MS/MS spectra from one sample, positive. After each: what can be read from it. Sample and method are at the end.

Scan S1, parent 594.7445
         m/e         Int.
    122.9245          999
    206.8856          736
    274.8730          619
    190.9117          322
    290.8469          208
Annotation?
Reads as inorganic or metal-containing ion. tR 109 s.

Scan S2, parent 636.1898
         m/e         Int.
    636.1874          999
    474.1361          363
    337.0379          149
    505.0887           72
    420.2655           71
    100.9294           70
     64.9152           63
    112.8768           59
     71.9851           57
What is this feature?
Best ion formula, uncertain: C27H35NNaO15+. A better scan would help confirm this. tR 124 s.
Peaks:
  636.1874: precursor
  474.1361: C21H25NNaO10+
  337.0379: C9H14NaO12+

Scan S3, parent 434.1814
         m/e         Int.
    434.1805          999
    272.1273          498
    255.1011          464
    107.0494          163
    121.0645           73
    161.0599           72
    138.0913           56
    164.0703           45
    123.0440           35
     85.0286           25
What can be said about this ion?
Tentatively OCC1OC(Oc2ccc(CC3NCCc4cc(O)c(O)cc43)cc2)C(O)C(O)C1O or a related isomer (C22H27NO8, [M+H]+). Likely class: Isoquinolines and derivatives. tR 116 s.
Possible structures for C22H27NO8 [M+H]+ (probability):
  OCC1OC(Oc2ccc(CC3NCCc4cc(O)c(O)cc43)cc2)C(O)C(O)C1O: 44%
  something else: 56%
Peaks:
  434.1805: precursor
  272.1273: C16H18NO3+
  255.1011: C16H15O3+
  164.0703: C9H10NO2+
  161.0599: C10H9O2+
  138.0913: C8H12NO+
  123.0440: C7H7O2+
  121.0645: C8H9O+
  107.0494: C7H7O+
  85.0286: C4H5O2+

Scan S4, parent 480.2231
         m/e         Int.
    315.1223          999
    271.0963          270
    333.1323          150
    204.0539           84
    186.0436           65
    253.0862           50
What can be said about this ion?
Best ion formula, uncertain: C24H34NO9+. tR 114 s.
Peaks:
  333.1323: C18H21O6+
  315.1223: C18H19O5+
  271.0963: C16H15O4+
  253.0862: C16H13O3+

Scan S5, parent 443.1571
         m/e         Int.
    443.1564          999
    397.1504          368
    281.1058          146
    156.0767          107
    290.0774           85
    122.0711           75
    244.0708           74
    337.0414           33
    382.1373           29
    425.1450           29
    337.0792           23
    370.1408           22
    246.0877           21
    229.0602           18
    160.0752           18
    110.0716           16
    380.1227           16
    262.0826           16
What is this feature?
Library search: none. Tentative formulas, best first: C21H23N4O7+, score 0.23. Mass differences fit C6H10O5 to 281.1058. Low-mass fragments fit 156.0767 C6H10N3O2+, 122.0711 C6H8N3+. tR 137 s.

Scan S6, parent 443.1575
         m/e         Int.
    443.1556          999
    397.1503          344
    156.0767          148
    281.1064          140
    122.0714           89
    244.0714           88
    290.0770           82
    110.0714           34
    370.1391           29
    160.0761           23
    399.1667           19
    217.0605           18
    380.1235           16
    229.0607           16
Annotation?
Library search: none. Tentative formulas, best first: C21H23N4O7+, score 0.29. Mass differences fit C6H10O5 to 281.1064. Low-mass fragments fit 156.0767 C6H10N3O2+, 122.0714 C6H8N3+, 110.0714 C5H8N3+. tR 116 s.

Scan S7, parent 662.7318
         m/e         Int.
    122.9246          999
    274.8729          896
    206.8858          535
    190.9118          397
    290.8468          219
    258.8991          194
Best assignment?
Reads as inorganic or metal-containing ion. tR 108 s.

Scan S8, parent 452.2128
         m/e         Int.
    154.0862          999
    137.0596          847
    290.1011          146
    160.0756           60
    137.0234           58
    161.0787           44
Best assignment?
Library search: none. Tentative formulas, best first: C19H34NO11+, score 0.90. The first would be C19H30O11 as [M+NH4]+. Assuming C19H34NO11+: fragment formulas: 160.0756 C10H10NO+, 154.0862 C8H12NO2+, 137.0596 C8H9O2+, 137.0234 C7H5O3+. tR 115 s.

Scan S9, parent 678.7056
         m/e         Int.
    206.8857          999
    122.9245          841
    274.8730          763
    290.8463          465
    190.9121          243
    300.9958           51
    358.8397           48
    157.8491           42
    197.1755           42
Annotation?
Reads as inorganic or metal-containing ion. tR 109 s.

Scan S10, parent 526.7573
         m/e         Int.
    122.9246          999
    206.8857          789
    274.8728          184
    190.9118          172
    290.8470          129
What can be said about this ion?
Reads as inorganic or metal-containing ion. tR 108 s.

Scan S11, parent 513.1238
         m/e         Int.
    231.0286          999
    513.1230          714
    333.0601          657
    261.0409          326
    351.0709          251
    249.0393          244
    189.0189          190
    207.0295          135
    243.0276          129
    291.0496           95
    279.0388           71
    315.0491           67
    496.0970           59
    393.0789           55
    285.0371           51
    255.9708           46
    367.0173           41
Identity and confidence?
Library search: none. Tentative formulas, best first: C16H26N4O13P+, score 0.62. The first would be C16H25N4O13P as [M+H]+. Assuming C16H26N4O13P+: main product ions: 496.0970 C16H23N3O13P+, 367.0173 C10H12N2O11P+, 279.0388 C8H12N2O7P+, 255.9708 CH7NO12P+. Mass differences fit C6H10O5 to 351.0709, C6H12O6 to 333.0601, C12H20O10 to 189.0189. tR 112 s.

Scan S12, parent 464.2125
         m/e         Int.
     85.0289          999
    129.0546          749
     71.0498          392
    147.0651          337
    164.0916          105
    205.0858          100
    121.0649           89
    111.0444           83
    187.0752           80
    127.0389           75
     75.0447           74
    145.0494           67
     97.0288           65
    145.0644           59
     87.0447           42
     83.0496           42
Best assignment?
Tentatively CC1OC(OCC2OC(OCCc3ccc(O)cc3)C(O)C(O)C2O)C(O)C(O)C1O or a related isomer (C20H30O11, [M+NH4]+). Likely class: Organooxygen compounds. tR 124 s.
Possible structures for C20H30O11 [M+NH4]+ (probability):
  crosatoside B, CC1OC(OC2C(OCCc3ccc(O)cc3)OC(CO)C(O)C2O)C(O)C(O)C1O: 8%
  CC1OC(OCC2OC(Oc3ccc(CCO)cc3)C(O)C(O)C2O)C(O)C(O)C1O: 7%
  CC1OC(OCC2OC(OCCc3ccc(O)cc3)C(O)C(O)C2O)C(O)C(O)C1O: 5%
  something else: 80%
Peaks:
  205.0858: C12H13O3+
  187.0752: C12H11O2+
  164.0916: C6H14NO4+
  147.0651: C6H11O4+
  145.0644: C10H9O+
  145.0494: C6H9O4+
  129.0546: C6H9O3+
  127.0389: C6H7O3+
  121.0649: C8H9O+
  111.0444: C6H7O2+
  97.0288: C5H5O2+
  87.0447: C4H7O2+
  85.0289: C4H5O2+
  83.0496: C5H7O+
  75.0447: C3H7O2+
  71.0498: C4H7O+

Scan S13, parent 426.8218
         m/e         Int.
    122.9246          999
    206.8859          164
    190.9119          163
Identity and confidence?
Reads as inorganic or metal-containing ion. tR 109 s.

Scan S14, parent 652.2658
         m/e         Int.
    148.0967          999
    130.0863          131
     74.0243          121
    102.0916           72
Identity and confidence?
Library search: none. Tentative formulas, best first: C24H46NO19+, score 0.88. Assuming C24H46NO19+: main product ions: 148.0967 C6H14NO3+, 130.0863 C6H12NO2+, 102.0916 C5H12NO+, 74.0243 C2H4NO2+. tR 113 s.

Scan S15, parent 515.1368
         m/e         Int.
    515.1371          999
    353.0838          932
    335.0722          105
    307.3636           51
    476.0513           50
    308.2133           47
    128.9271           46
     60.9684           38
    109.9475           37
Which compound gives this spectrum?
Tentatively 6-O-Vanilloylsucrose, COc1cc(C(=O)OCC2OC(OC3(CO)OC(CO)C(O)C3O)C(O)C(O)C2O)ccc1O or a related isomer (C20H28O14, [M+Na]+). tR 126 s.
Possible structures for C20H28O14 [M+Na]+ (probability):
  6-O-Vanilloylsucrose, COc1cc(C(=O)OCC2OC(OC3(CO)OC(CO)C(O)C3O)C(O)C(O)C2O)ccc1O: 57%
  something else: 43%
Peaks:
  515.1371: precursor
  353.0838: C14H18NaO9+

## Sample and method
Species: Peperomia obtusifolia
MS platform: Orbitrap Fusion
Sample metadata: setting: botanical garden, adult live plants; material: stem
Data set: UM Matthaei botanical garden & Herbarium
